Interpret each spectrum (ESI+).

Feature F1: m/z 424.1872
81.034 2
101.060 6 C5H9O2+
272.118 3 C18H14N3+
274.133 7 C18H16N3+
290.129 48 C18H16N3O+
304.144 1
332.139 3 C20H18N3O2+
388.165 2
406.177 11 C23H24N3O4+
424.187 100 C23H26N3O5+ precursor
Result: Tentative composition C23H26N3O5+. Confidence 0.66. Retention time: 4.2 min.

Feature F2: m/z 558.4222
99.081 4 C6H11O+
101.096 3
115.076 10 C6H11O2+
117.091 100 C6H13O2+
175.133 43 C9H19O3+
233.175 17 C12H25O4+
291.216 5 C15H31O5+
447.348 6
541.395 5 C27H57O10+
Result: [M+NH4]+ of C27H56O10; best candidate, uncertain: PPG (9), CC(O)COC(C)COC(C)COC(C)COC(C)COC(C)COC(C)COC(C)COC(C)CO. Likely class: Organooxygen compounds. Confidence 0.67. Retention time: 4.2 min.
Structure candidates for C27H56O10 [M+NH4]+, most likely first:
0.67 PPG (9), CC(O)COC(C)COC(C)COC(C)COC(C)COC(C)COC(C)COC(C)COC(C)CO
0.33 not listed

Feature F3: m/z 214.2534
85.101 5 C6H13+
95.049 7
122.084 4
130.159 73 C8H20N+
141.001 14
158.027 9
214.253 100 C14H32N+ precursor
Result: Ion C14H32N+, likely [M+H]+ of C14H31N; structure open. Confidence 0.89. Retention time: 4.2 min.
Structure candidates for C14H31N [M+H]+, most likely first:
0.37 N-(3-methylpentan-2-yl)octan-1-amine, CCCCCCCCNC(C)C(C)CC
0.04 N-hexan-2-yloctan-1-amine, CCCCCCCCNC(C)CCCC
0.59 not listed

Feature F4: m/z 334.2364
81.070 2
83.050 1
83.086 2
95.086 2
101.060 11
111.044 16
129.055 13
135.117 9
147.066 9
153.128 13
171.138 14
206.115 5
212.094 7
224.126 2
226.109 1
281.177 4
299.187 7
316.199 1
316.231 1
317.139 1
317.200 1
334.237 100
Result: Small ions: 171.138 C10H19O2+, 153.128 C10H17O+, 135.117 C10H15+, 129.055 C6H9O3+, 111.044 C6H7O2+, 101.060 C5H9O2+, 95.086 C7H11+, 83.086 C6H11+, 83.050 C5H7O+, 81.070 C6H9+. Candidate ion formulas, none certain: C20H32NO3+ 0.15. Retention time: 4.3 min.

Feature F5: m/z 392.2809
81.070 3
96.045 91 C5H6NO+
107.085 3
109.101 3
110.060 13 C6H8NO+
125.096 5 C8H13O+
127.112 7 C8H15O+
149.023 9 C8H5O3+
150.027 4
279.231 3
349.071 4
392.280 100 C23H38NO4+ precursor
Result: Tentative composition C23H38NO4+. Confidence 0.50. Retention time: 4.3 min.

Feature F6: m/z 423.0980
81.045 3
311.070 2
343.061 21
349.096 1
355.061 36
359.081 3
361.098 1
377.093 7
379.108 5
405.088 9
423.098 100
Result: Precursor loses H2O to 405.088, CO2 to 379.108, CH2O2 to 377.093. Candidate ion formulas, none certain: C25H15N2O5+ 0.65. The first would be C25H14N2O5 as [M+H]+. Under C25H15N2O5+: fragment formulas: 405.088 C25H13N2O4+, 379.108 C24H15N2O3+, 377.093 C24H13N2O3+, 343.061 C21H11O5+, 311.070 C21H11O3+. Retention time: 4.3 min.

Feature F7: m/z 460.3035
81.070 4
83.086 20 C6H11+
98.984 25 H4O4P+
101.096 28 C6H13O+
117.091 3
125.000 13 C2H6O4P+
143.011 59 C2H8O5P+
155.010 4
164.093 29
169.026 3
197.057 12 C6H14O5P+
199.073 76 C6H16O5P+
215.068 4 C6H16O6P+
225.089 6 C8H18O5P+
243.099 73 C8H20O6P+
255.099 4
297.146 51
299.161 38 C12H28O6P+
315.156 29 C12H28O7P+
343.188 24 C14H32O7P+
397.235 23 C18H38O7P+
415.246 100 C18H40O8P+
Result: Ion C20H47NO8P+, likely [M+NH4]+ of C20H43O8P; structure open. Confidence 0.76. Retention time: 4.5 min.

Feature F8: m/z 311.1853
111.044 4
153.055 8 C8H9O3+
181.050 5 C9H9O4+
191.107 4 C12H15O2+
209.117 100 C12H17O3+
237.112 87 C13H17O4+
255.123 21 C13H19O5+
293.175 9 C17H25O4+
293.211 5
311.185 8 C17H27O5+ precursor
Result: Tentative composition C17H27O5+. Confidence 0.83. Retention time: 4.6 min.

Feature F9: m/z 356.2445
81.070 6 C6H9+
89.060 5
93.070 5 C7H9+
95.086 6 C7H11+
109.101 6 C8H13+
121.101 5 C9H13+
124.087 5
135.117 9 C10H15+
138.092 5
161.096 13 C11H13O+
165.092 10 C10H13O2+
209.117 69 C12H17O3+
219.174 19 C15H23O+
237.112 100
249.185 13 C16H25O2+
255.123 29 C13H19O5+
275.200 6 C18H27O2+
285.185 10 C19H25O2+
293.175 21 C17H25O4+
293.211 15 C18H29O3+
311.185 66 C17H27O5+
315.193 6
Result: Ion C19H34NO5+, likely [M+NH4]+ of C19H30O5; structure open. Confidence 0.82. Retention time: 4.6 min.

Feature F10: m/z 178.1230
91.054 12 C7H7+
119.049 41 C8H7O+
178.123 100 C11H16NO+ precursor
Result: Ion formula C11H16NO+; adduct and structure open. Confidence 1.00. Retention time: 4.7 min.

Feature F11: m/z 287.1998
81.070 13 C6H9+
83.086 11 C6H11+
85.065 18 C5H9O+
95.085 14 C7H11+
109.101 12 C8H13+
121.101 10 C9H13+
123.117 8 C9H15+
133.101 10 C10H13+
135.117 9 C10H15+
145.101 8 C11H13+
159.081 10 C11H11O+
173.097 8 C12H13O+
185.096 10 C13H13O+
213.128 17 C15H17O+
227.107 16
227.143 10 C16H19O+
231.138 12 C15H19O2+
241.159 8 C17H21O+
269.154 30
269.190 28 C19H25O+
269.231 26
287.200 100 C19H27O2+ precursor
Result: Tentative composition C19H27O2+. Confidence 0.68. Retention time: 4.7 min.

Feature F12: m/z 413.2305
83.086 21 C6H11+
89.060 4
98.984 32 H4O4P+
101.096 31 C6H13O+
115.076 9 C6H11O2+
125.000 14 C2H6O4P+
143.011 40 C2H8O5P+
169.026 4
187.037 4 C4H12O6P+
199.073 26 C6H16O5P+
225.090 4
243.099 100 C8H20O6P+
299.162 10 C12H28O6P+
343.189 52 C14H32O7P+
395.094 4
Result: Ion C18H38O8P+, likely [M+H]+ of C18H37O8P; structure open. Likely class: Organic phosphoric acids and derivatives. Confidence 0.87. Retention time: 4.7 min.
Structure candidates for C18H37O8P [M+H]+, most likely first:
0.07 bis(2-butoxyethyl) 2-(4-oxobutoxy)ethyl phosphate, CCCCOCCOP(=O)(OCCOCCCC)OCCOCCCC=O
0.07 CCCCOCCOP(=O)(OCCOCCCC)OCCOCCC(C)=O (in silico)
0.86 not listed

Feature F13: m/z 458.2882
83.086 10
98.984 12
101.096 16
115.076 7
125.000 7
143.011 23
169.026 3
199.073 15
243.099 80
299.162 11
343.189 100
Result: Small ions: 115.076 C6H11O2+, 101.096 C6H13O+, 83.086 C6H11+. Candidate ion formulas, none certain: C20H45NO8P+ 0.33. Retention time: 4.7 min.

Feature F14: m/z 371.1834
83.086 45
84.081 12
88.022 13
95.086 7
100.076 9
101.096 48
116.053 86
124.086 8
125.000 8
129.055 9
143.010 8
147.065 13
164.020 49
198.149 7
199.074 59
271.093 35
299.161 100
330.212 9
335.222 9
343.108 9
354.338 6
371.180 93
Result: Small ions: 129.055 C6H9O3+, 124.086 C6H10N3+, 101.096 C6H13O+, 100.076 C5H10NO+, 95.086 C7H11+, 84.081 C5H10N+, 83.086 C6H11+. Retention time: 4.7 min.

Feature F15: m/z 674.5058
89.060 7 C4H9O2+ from *COC(C)CO
99.081 5 C6H11O+
101.096 4
115.076 13 C6H11O2+
117.091 100 C6H13O2+
133.086 5 C6H13O3+
175.133 43 C9H19O3+
233.175 14 C12H25O4+
291.217 4 C15H31O5+
447.347 6
Result: [M+NH4]+ of C33H68O12, probably PPG (11), CC(O)COC(C)COC(C)COC(C)COC(C)COC(C)COC(C)COC(C)COC(C)COC(C)COC(C)CO. Likely class: Organooxygen compounds. Confidence 0.71. Retention time: 4.7 min.
Structure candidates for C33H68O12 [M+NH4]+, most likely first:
0.71 PPG (11), CC(O)COC(C)COC(C)COC(C)COC(C)COC(C)COC(C)COC(C)COC(C)COC(C)COC(C)CO
0.29 not listed

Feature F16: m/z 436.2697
95.086 5 C7H11+
107.086 3
121.101 8 C9H13+
147.117 4 C11H15+
173.133 4 C13H17+
175.148 3
193.123 5 C12H17O2+
219.138 4 C14H19O2+
273.148 6 C17H21O3+
281.227 13 C21H29+
291.211 3
309.221 21 C22H29O+
327.232 55 C22H31O2+
337.216 9 C23H29O2+
355.227 100 C23H31O3+
373.238 49 C23H33O4+
383.223 7 C24H31O4+
401.233 92 C24H33O5+
419.243 14 C24H35O6+
Result: Tentatively CC(C)C1=CC23CCC4C(C)(C(=O)O)CCCC4(C)C2CC1C(C(=O)O)C3C(=O)O or a related isomer (C24H34O6, [M+NH4]+). Confidence 0.51. Retention time: 4.7 min.
Structure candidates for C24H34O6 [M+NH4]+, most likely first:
0.36 CC(C)C1=CC23CCC4C(C)(C(=O)O)CCCC4(C)C2CC1C(C(=O)O)C3C(=O)O
0.06 CC(C)C1=CC23CCC4C(C)(C(=O)O)CCCC4(C)C2CC1C(OC=O)C3C(=O)O
0.04 CC(C)C12C=C3C(CC4C(C)(C(=O)O)CCCC4(C)C3CC1)C(C(=O)O)C2C(=O)O
0.54 not listed

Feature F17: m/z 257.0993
215.127 3
225.074 14 C15H13S+
239.143 4
240.097 100 C16H16S+•
257.099 81 C16H17OS+ precursor
Result: Ion C16H17OS+, likely [M+H]+ of C16H16OS; structure open. Confidence 0.89. Retention time: 4.7 min.
Structure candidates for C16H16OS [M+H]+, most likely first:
0.04 3-ethyl-8-methyl-6H-benzo[c]thiochromene 5-oxide, CCc1ccc2c(c1)S(=O)Cc1cc(C)ccc1-2
0.03 2,9,9-trimethylthioxanthene 10-oxide, Cc1ccc2c(c1)C(C)(C)c1ccccc1S2=O
0.03 CCc1ccc2c(c1)S(=O)c1cc(CC)ccc1-2 (in silico)
0.90 not listed

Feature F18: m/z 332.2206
81.070 5 C6H9+
83.086 9 C6H11+
87.044 4 C4H7O2+
93.070 7 C7H9+
95.086 24 C7H11+
97.065 5 C6H9O+
107.086 14 C8H11+
109.101 16 C8H13+
121.101 13 C9H13+
123.117 3 C9H15+
125.096 4 C8H13O+
135.117 50 C10H15+
149.060 6 C9H9O2+
149.133 8 C11H17+
153.128 15 C10H17O+
175.016 3
191.180 24 C14H23+
198.186 6 C12H24NO+
209.190 3 C14H25O+
279.231 5 C18H31O2+
314.211 4 C18H29NNaO2+
332.220 100 C18H31NNaO3+ precursor
Result: Tentative composition C18H31NNaO3+. Another ion of the same compound would help confirm this. Confidence 0.84. Retention time: 4.8 min.

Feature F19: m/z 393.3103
81.070 2 C6H9+
83.086 4 C6H11+
89.060 5
95.085 4 C7H11+
97.101 4 C7H13+
98.985 2
111.117 2 C8H15+
123.117 2
126.053 30 C4H9NNaO2+
133.086 2
149.023 3
155.011 6
160.039 2
195.123 6
237.066 2
256.133 2
268.264 16 C17H34NO+
290.245 34 C17H33NNaO+
313.235 2
335.304 44 C19H40N2NaO+
375.077 18
393.310 100 C21H42N2NaO3+ precursor
Result: Likely Myristamidopropyl betaine, CCCCCCCCCCCCCC(=O)NCCC[N+](C)(C)CC(=O)[O-] or a close isomer (C21H42N2O3, [M+Na]+). Confidence 0.73. Retention time: 4.8 min.
Structure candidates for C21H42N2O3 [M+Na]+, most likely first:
0.73 Myristamidopropyl betaine, CCCCCCCCCCCCCC(=O)NCCC[N+](C)(C)CC(=O)[O-]
0.27 not listed

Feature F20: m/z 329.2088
81.070 5 C6H9+
83.086 3 C6H11+
91.054 2 C7H7+
93.070 3 C7H9+
95.086 8 C7H11+
97.101 3 C7H13+
98.984 9
107.086 2 C8H11+
109.101 4 C8H13+
111.026 1
121.101 4 C9H13+
135.117 2 C10H15+
181.104 4
187.076 23
199.075 1
213.092 3
227.144 2 C16H19O+
269.153 7
293.192 4
311.164 2
311.200 11 C19H28NaO2+
329.209 100 C19H30NaO3+ precursor
Result: Tentative composition C19H30NaO3+. Another ion of the same compound would help confirm this. Confidence 0.89. Retention time: 4.9 min.

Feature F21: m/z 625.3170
83.086 1 C6H11+
87.045 1
89.060 4 C4H9O2+
97.101 3 C7H13+
107.085 1 C8H11+
115.087 5
125.096 4 C8H13O+
132.160 1
133.086 3 C6H13O3+
189.112 4 C9H17O4+
211.094 16 C9H16NaO4+
211.164 1
227.128 8 C12H19O4+
268.113 1
323.164 1 C21H23O3+
427.323 1 C28H43O3+
437.215 24
445.334 1 C28H45O4+
451.227 1
589.728 1
625.320 100 C30H50NaO12+ precursor
Result: Tentative composition C30H50NaO12+. Retention time: 4.9 min.

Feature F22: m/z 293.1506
81.070 8 C6H9+
93.070 6 C7H9+
95.086 10 C7H11+
105.070 9 C8H9+
107.086 9 C8H11+
109.065 7 C7H9O+
109.101 6 C8H13+
111.044 5 C6H7O2+
121.101 5 C9H13+
123.081 5 C8H11O+
129.070 5 C10H9+
143.086 6 C11H11+
147.117 5 C11H15+
157.065 6 C11H9O+
221.118 6
229.195 6
257.189 7
275.107 4
275.142 13 C18H20NaO+
275.201 25
276.203 5
293.151 100 C18H22NaO2+ precursor
Result: Ion C18H22NaO2+, likely [M+Na]+ of C18H22O2; structure open. Another ion of the same compound would help confirm this. Confidence 0.70. Retention time: 4.9 min.

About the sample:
Organism: Amycolatopsis
MS platform: Q-Exactive
Study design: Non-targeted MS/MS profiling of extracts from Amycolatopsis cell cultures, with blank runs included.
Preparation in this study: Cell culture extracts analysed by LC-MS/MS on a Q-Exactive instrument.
Material: cell culture extract
Method: Q-Exactive LC-MS/MS
Dataset: Amycolatopsis Extracts
Keywords: Amycolatopsis, LC-MS/MS, extracts
